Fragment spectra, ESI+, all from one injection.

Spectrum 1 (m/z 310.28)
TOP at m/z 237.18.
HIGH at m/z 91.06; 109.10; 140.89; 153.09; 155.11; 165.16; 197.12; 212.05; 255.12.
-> Best ion formula, uncertain: C19H36NO2+. Elutes at 278 s.

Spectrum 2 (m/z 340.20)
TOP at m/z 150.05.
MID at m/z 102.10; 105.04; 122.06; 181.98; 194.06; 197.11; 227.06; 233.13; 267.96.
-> Tentatively Methylergonovine, CCC(CO)NC(=O)C1C=C2c3cccc4[nH]cc(c34)CC2N(C)C1 or a related isomer (C20H25N3O2, [M+H]+). This scan alone may not settle the call. Estimated probability 0.64. Elutes at 193 s.
Possible structures for C20H25N3O2 [M+H]+ (probability): Methylergonovine, CCC(CO)NC(=O)C1C=C2c3cccc4[nH]cc(c34)CC2N(C)C1 0.36; Propisergide, CC(CO)NC(=O)C1C=C2c3cccc4c3c(cn4C)CC2N(C)C1 0.03; something else 0.61

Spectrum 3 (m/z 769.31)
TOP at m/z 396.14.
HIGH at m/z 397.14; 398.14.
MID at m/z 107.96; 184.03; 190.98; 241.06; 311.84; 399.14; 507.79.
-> Tentatively Clebopride, COc1cc(N)c(Cl)cc1C(=O)NC1CCN(Cc2ccccc2)CC1 or a related isomer (C20H24ClN3O2, [2M+Na]+). Another ion of the same compound would help confirm this. Estimated probability 0.50. Elutes at 215 s.

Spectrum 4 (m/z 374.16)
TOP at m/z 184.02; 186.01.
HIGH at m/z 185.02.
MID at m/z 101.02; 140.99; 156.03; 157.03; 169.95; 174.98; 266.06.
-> [M+H]+ of C20H24ClN3O2; best candidate, uncertain: Clebopride, COc1cc(N)c(Cl)cc1C(=O)NC1CCN(Cc2ccccc2)CC1. Elutes at 203 s.

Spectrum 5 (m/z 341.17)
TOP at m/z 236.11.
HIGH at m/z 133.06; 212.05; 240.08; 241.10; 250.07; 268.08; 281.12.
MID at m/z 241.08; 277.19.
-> [M+H]+ of C20H24N2OS; best candidate, uncertain: Propionylpromazine, CCC(=O)c1ccc2c(c1)N(CCCN(C)C)c1ccccc1S2. Elutes at 237 s.

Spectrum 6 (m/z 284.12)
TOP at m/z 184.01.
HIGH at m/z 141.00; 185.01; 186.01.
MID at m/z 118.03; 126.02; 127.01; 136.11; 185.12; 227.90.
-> Likely formula C13H18ClN3O2 ([M+H]+, ion C13H19ClN3O2+). Elutes at 215 s.

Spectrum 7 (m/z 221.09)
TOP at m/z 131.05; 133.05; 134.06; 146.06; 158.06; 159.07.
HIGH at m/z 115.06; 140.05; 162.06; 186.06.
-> [M+H]+ of C11H12N2O3; probably 5-hydroxy-l-tryptophan, NC(Cc1c[nH]c2ccc(O)cc12)C(=O)O or a near isomer. Elutes at 53 s.

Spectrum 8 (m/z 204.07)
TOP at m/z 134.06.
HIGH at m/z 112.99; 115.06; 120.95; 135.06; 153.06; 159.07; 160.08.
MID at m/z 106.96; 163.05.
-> Best ion formula, uncertain: C11H10NO3+. Another ion of the same compound would help confirm this. Elutes at 56 s.

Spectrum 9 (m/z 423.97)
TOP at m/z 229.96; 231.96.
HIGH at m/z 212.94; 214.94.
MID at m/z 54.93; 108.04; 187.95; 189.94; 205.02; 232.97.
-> [M+H]+ of C10H11BrN5O7P; best candidate, uncertain: 8-Bromoguanosine 3',5'-cyclic monophosphate, Nc1nc2c(nc(Br)n2C2OC3COP(=O)(O)OC3C2O)c(=O)[nH]1. Estimated probability 0.58. Elutes at 163 s.
Possible structures for C10H11BrN5O7P [M+H]+ (probability): 8-Bromoguanosine 3',5'-cyclic monophosphate, Nc1nc2c(nc(Br)n2C2OC3COP(=O)(O)OC3C2O)c(=O)[nH]1 0.58; N=c1c2nc(Br)n(C3OC4COP(=O)(O)OC4C3O)c2ncn1O 0.04; something else 0.38

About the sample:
MS platform: maXis
Run details: run type: standard; dose: 10 µM; extract: methanol
Project: NIH Pharmacologically Active Library
